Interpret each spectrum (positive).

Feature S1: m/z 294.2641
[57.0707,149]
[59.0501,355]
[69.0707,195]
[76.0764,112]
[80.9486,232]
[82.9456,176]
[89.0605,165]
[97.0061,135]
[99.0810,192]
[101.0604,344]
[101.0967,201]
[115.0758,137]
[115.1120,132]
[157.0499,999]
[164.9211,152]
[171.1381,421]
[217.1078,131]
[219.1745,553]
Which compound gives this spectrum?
Ion formula probably C15H36NO4+. It comes off at 1.0 min. CE 27.5.

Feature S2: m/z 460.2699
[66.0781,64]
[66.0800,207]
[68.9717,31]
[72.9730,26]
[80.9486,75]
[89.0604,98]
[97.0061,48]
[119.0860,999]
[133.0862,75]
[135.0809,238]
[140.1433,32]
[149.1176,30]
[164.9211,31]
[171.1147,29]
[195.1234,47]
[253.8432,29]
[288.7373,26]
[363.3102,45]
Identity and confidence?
Ranked ion formulas (unconfirmed): C26H38NO6+ (score 0.66, explains 49%). If C26H38NO6+: main product ions: 195.1234 C8H19O5+, 135.0809 C9H11O+, 119.0860 C9H11+. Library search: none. It comes off at 1.0 min. CE 27.5.

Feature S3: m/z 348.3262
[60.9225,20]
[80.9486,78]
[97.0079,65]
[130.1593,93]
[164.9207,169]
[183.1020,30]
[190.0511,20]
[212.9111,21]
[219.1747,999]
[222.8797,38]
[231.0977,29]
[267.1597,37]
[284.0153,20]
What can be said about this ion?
Ranked ion formulas (unconfirmed): C23H42NO+ (score 0.51, explains 36%). The first would be C23H41NO as [M+H]+. If C23H42NO+: fragments: 219.1747 C15H23O+, 130.1593 C8H20N+. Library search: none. The spectrum may be mixed. It comes off at 1.0 min. CE 27.5.

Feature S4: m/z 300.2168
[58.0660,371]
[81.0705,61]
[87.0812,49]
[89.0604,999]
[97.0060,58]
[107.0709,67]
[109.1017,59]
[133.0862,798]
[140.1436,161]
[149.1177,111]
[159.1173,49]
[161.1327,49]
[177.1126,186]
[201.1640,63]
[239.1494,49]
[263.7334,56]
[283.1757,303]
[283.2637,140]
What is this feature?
The ion is C16H30NO4+. This scan alone may not settle the call. Estimated probability 0.94. The spectrum may be mixed. It comes off at 1.0 min. CE 27.5.
Fragment ions: 81.0705 C6H9+; 87.0812 C5H11O+; 107.0709 C4H11O3+; 109.1017 C8H13+; 149.1177 C7H17O3+; 159.1173 C12H15+; 161.1327 C12H17+; 201.1640 C15H21+

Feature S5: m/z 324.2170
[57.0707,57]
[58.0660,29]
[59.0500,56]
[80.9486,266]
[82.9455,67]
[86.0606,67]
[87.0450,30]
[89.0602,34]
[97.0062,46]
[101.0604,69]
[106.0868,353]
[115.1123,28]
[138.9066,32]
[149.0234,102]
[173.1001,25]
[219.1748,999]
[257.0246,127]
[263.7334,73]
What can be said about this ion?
Ion formula probably C18H30NO4+. Estimated probability 0.57. The spectrum may be mixed. It comes off at 1.0 min. CE 27.5.
Fragment ions: 57.0707 C4H9+; 59.0500 C3H7O+; 101.0604 C5H9O2+; 149.0234 C8H5O3+; 219.1748 C15H23O+

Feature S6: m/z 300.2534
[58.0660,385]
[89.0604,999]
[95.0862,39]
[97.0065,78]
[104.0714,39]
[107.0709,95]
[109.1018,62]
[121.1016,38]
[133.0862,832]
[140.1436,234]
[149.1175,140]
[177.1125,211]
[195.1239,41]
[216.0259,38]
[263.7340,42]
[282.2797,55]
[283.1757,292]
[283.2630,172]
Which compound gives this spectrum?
Ion formula probably C17H34NO3+. Estimated probability 0.63. The spectrum may be mixed. It comes off at 1.0 min. CE 27.5.
Fragment ions: 58.0660 C3H8N+; 107.0709 C4H11O3+; 109.1018 C8H13+; 140.1436 C9H18N+; 149.1175 C7H17O3+

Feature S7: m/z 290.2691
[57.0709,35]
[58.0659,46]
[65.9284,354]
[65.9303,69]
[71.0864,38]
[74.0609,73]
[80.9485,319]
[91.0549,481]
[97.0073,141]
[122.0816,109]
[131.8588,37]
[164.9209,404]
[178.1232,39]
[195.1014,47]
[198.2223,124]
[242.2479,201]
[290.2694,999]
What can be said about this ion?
The ion is C16H36NO3+. The spectrum may be mixed. It comes off at 1.1 min. CE 27.5.

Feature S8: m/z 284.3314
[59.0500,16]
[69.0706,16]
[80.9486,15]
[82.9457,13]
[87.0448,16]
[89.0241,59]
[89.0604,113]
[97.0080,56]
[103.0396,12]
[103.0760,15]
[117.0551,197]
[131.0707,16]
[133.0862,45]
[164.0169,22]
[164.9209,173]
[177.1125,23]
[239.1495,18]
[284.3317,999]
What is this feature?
Ion formula probably C19H42N+. This spectrum alone may not be enough to confirm it. The spectrum may be mixed. It comes off at 1.1 min. CE 27.5.

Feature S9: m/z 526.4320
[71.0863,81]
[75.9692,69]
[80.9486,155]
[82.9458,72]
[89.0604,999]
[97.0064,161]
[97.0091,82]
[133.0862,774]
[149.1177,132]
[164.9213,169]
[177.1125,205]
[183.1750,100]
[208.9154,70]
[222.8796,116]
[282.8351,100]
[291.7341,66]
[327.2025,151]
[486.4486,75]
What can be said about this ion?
Likely formula C27H56O8 ([M+NH4]+, ion C27H60NO8+). Likely class: Organooxygen compounds. Estimated probability 0.87. It comes off at 1.1 min. CE 27.5.
Fragment ions: 71.0863 C5H11+; 149.1177 C7H17O3+; 183.1750 C12H23O+; 327.2025 C14H31O8+
Possible structures for C27H56O8 [M+NH4]+ (probability): CCCCCCCCCCCCCOCCOCCOCCOCCOCCOCCOCCO: 0.26; CC(C)CCCCCCCCCCOCCOCCOCCOCCOCCOCCOCCO: 0.07; CCCCCCCCCCCC(C)OCCOCCOCCOCCOCCOCCOCCO (in silico): 0.04; something else: 0.63

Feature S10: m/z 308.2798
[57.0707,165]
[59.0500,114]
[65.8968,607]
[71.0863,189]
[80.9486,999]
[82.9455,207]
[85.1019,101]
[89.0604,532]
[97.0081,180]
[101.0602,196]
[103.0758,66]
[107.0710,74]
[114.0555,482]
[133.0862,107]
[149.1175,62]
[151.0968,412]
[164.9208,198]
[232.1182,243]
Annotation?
Likely formula C16H34O4 ([M+NH4]+, ion C16H38NO4+). Much of the strong signal is not assigned to this ion. The spectrum may be mixed. It comes off at 1.1 min. CE 27.5.

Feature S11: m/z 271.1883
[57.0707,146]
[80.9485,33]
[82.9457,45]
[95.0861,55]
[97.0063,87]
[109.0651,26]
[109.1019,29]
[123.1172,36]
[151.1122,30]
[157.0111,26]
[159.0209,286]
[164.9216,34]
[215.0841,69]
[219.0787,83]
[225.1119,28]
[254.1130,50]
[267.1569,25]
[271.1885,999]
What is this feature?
Fragments with one fitting formula: 57.0707 C4H9+. Formula: undetermined. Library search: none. The spectrum may be mixed. It comes off at 1.1 min. CE 27.5.

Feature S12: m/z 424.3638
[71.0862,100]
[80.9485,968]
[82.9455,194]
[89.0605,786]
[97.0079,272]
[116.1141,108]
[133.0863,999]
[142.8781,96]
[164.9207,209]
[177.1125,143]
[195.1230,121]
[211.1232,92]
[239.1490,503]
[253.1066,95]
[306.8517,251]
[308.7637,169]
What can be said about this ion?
[M+NH4]+ of C22H46O6; probably Laureth-5, CCCCCCCCCCCCOCCOCCOCCOCCOCCO or a near isomer. Estimated probability 0.75. It comes off at 1.1 min. CE 27.5.
Fragment ions: 71.0862 C5H11+; 195.1230 C8H19O5+; 239.1490 C10H23O6+
Possible structures for C22H46O6 [M+NH4]+ (probability): Laureth-5, CCCCCCCCCCCCOCCOCCOCCOCCOCCO: 0.75; something else: 0.25

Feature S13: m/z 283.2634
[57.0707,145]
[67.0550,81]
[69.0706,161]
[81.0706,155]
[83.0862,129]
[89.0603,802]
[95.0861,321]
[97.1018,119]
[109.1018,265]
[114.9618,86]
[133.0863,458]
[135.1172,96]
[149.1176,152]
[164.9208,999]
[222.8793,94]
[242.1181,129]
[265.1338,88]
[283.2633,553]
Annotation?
Likely formula C18H34O2 ([M+H]+, ion C18H35O2+). Estimated probability 0.83. The spectrum may be mixed. It comes off at 1.1 min. CE 27.5.
Fragment ions: 57.0707 C4H9+; 67.0550 C5H7+; 69.0706 C5H9+; 81.0706 C6H9+; 83.0862 C6H11+; 95.0861 C7H11+; 97.1018 C7H13+; 109.1018 C8H13+; 135.1172 C10H15+; 283.2633 precursor

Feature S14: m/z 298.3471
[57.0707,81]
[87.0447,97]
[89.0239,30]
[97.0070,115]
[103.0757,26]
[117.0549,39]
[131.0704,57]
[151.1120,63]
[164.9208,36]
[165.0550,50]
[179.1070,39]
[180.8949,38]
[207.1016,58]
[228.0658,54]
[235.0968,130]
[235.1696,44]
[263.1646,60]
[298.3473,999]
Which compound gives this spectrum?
Ion formula probably C20H44N+. This scan alone may not settle the call. The spectrum may be mixed. It comes off at 1.1 min. CE 27.5.

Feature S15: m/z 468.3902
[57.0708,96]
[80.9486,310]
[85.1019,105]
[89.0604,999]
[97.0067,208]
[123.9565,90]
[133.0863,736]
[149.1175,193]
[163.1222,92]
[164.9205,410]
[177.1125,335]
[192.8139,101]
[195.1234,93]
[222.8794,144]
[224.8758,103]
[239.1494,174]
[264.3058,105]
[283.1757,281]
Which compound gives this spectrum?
[M+NH4]+ of C24H50O7; a weak lead is Hexaethylene glycol monododecyl ether, CCCCCCCCCCCCOCCOCCOCCOCCOCCOCCO or something close to it. Likely class: Organooxygen compounds. Estimated probability 0.64. It comes off at 1.1 min. CE 27.5.
Fragment ions: 57.0708 C4H9+; 85.1019 C6H13+; 149.1175 C7H17O3+; 195.1234 C8H19O5+; 239.1494 C10H23O6+; 283.1757 C12H27O7+
Possible structures for C24H50O7 [M+NH4]+ (probability): Hexaethylene glycol monododecyl ether, CCCCCCCCCCCCOCCOCCOCCOCCOCCOCCO: 0.64; something else: 0.36

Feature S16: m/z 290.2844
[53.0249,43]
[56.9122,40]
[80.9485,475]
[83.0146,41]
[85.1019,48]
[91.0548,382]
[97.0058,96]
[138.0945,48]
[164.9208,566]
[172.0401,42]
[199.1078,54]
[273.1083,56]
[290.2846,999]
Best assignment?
Fragments with one fitting formula: 91.0548 C7H7+, 85.1019 C6H13+. Possible markers: 91.0548 (benzyl or tropylium). Formula: undetermined. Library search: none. The spectrum may be mixed. It comes off at 1.1 min. CE 27.5.

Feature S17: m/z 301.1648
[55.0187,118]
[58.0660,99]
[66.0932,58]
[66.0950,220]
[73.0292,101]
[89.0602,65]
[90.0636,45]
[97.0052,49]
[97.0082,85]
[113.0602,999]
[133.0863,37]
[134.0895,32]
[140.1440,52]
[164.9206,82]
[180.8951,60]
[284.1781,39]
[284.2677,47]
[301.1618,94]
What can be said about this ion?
Ion formula probably C15H25O6+. Estimated probability 0.56. The spectrum may be mixed. It comes off at 1.1 min. CE 27.5.
Fragment ions: 55.0187 C3H3O+; 73.0292 C3H5O2+; 89.0602 C4H9O2+; 113.0602 C6H9O2+
Possible structures for C15H24O6 [M+H]+ (probability): 2-[2-(2-prop-2-enoyloxypropoxy)propoxy]propyl prop-2-enoate, C=CC(=O)OCC(C)OCC(C)OCC(C)OC(=O)C=C: 0.28; C=CC(=O)OCC(C)OCC(C)OC(C)COC(=O)C=C: 0.17; something else: 0.55

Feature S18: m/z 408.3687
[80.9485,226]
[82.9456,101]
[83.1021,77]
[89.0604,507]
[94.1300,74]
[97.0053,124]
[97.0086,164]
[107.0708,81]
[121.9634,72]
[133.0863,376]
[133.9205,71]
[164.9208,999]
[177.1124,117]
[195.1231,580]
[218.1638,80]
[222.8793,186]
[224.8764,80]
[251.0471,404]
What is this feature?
Ion formula probably C22H50NO5+. This spectrum alone may not be enough to confirm it. Much of the strong signal is not assigned to this ion. The spectrum may be mixed. It comes off at 1.1 min. CE 27.5.

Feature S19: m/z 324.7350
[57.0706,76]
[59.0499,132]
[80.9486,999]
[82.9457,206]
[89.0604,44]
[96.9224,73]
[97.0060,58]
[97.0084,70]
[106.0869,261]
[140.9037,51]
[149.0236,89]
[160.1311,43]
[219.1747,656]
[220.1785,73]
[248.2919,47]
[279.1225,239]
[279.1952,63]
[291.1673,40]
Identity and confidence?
Fragments with one fitting formula: 106.0869 C4H12NO2+, 59.0499 C3H7O+, 57.0706 C4H9+. Formula: undetermined. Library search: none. The spectrum may be mixed. It comes off at 1.1 min. CE 27.5.

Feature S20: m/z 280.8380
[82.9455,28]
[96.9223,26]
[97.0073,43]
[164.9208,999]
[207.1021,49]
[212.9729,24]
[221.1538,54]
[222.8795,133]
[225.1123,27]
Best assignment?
Likely inorganic or metal-containing ion. Estimated probability 0.80. The spectrum may be mixed. It comes off at 1.1 min. CE 27.5.

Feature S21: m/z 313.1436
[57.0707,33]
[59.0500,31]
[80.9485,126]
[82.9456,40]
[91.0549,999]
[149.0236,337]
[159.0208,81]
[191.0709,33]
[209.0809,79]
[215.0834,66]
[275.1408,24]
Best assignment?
[M+H]+ of C19H20O4; probably Benzyl butyl phthalate, CCCCOC(=O)c1ccccc1C(=O)OCc1ccccc1 or a near isomer. Likely class: Benzene and substituted derivatives. Estimated probability 0.83. It comes off at 1.1 min. CE 27.5.
Fragment ions: 91.0549 C7H7+; 149.0236 C8H5O3+; 209.0809 C11H13O4+
Possible structures for C19H20O4 [M+H]+ (probability): Benzyl butyl phthalate, CCCCOC(=O)c1ccccc1C(=O)OCc1ccccc1: 0.83; something else: 0.17

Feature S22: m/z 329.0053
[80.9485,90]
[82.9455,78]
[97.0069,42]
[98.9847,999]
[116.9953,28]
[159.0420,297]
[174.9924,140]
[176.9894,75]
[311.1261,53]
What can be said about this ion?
Ion formula probably C9H19Cl3O4P+. What was isolated is the M+2 isotope of that ion. It comes off at 1.2 min. CE 27.5.

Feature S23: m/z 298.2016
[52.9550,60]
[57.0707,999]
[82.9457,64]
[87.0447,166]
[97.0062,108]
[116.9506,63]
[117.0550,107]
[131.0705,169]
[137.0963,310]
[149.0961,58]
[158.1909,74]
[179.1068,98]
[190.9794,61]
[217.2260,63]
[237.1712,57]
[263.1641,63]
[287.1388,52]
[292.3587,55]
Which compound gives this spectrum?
Likely formula C16H24O4 ([M+NH4]+, ion C16H28NO4+). Estimated probability 0.84. The spectrum may be mixed. It comes off at 1.2 min. CE 27.5.
Fragment ions: 57.0707 C4H9+; 87.0447 C4H7O2+; 117.0550 C5H9O3+; 131.0705 C6H11O3+; 137.0963 C9H13O+; 149.0961 C10H13O+; 158.1909 C10H24N+; 179.1068 C11H15O2+

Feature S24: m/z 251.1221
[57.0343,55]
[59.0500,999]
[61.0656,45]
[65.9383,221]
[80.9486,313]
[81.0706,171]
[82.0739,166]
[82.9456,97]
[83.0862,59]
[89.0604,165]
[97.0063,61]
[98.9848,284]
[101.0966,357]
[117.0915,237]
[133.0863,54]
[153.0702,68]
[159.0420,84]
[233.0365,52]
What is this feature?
Fragments with one fitting formula: 83.0862 C6H11+, 81.0706 C6H9+, 59.0500 C3H7O+, 57.0343 C3H5O+. Formula: undetermined. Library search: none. The spectrum may be mixed. It comes off at 1.2 min. CE 27.5.

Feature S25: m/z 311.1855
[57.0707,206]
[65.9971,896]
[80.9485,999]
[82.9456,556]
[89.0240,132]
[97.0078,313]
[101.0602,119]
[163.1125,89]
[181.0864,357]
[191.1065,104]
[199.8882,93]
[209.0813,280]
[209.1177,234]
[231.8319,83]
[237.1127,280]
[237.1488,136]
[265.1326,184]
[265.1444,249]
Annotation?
Ion formula probably C17H27O5+. This scan alone may not settle the call. Much of the strong signal is not assigned to this ion. The spectrum may be mixed. It comes off at 1.2 min. CE 27.5.

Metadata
Organism or sample type: Homo sapiens
Mass spectrometer: Thermo Q Exactive Orbitrap
This injection: material: Adipocyte spheroids; method: hexane phase; reversed phase C18; positive mode; extract: hexane phase; treatment: adipogenic differentiation cocktail; strain: TERT-hWA; time: day 12
Data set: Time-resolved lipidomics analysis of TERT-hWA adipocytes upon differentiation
